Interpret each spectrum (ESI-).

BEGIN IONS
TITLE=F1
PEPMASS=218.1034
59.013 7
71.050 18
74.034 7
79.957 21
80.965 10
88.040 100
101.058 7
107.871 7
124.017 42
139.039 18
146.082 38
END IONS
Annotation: [M-H]- of C9H17NO5; a weak lead is pantothenic acid, CC(C)(CO)C(O)C(=O)NCCC(=O)O or something close to it. (p = 0.64).
Structure candidates for C9H17NO5 [M-H]-, most likely first: pantothenic acid, CC(C)(CO)C(O)C(=O)NCCC(=O)O 0.47; CC(C)(CO)C(O)C(=O)OCCC(N)=O 0.05; 4-(2-carboxyethylamino)-3-hydroxy-2,2-dimethylbutanoic acid, CC(C)(C(=O)O)C(O)CNCCC(=O)O 0.03; none of these 0.45
Peak formulas, by exact mass: 59.013: C2H3O2-; 71.050: C4H7O-; 88.040: C3H6NO2-; 124.017: C6H4O3-•; 139.039: C7H7O3- (loss of C2H9NO2); 146.082: C6H12NO3- (loss of C3H4O2)

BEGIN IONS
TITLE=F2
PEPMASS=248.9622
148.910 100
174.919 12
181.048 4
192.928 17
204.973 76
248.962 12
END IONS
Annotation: Reads as inorganic or metal-containing ion. (p = 0.65).

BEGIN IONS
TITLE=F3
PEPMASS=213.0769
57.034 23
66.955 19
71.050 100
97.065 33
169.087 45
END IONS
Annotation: C10H13O5-; most likely C10H14O5 as [M-H]-. No structure assigned. (p = 0.72).
Peak formulas, by exact mass: 57.034: C3H5O-; 71.050: C4H7O-; 97.065: C6H9O-; 169.087: C9H13O3- (loss of CO2)
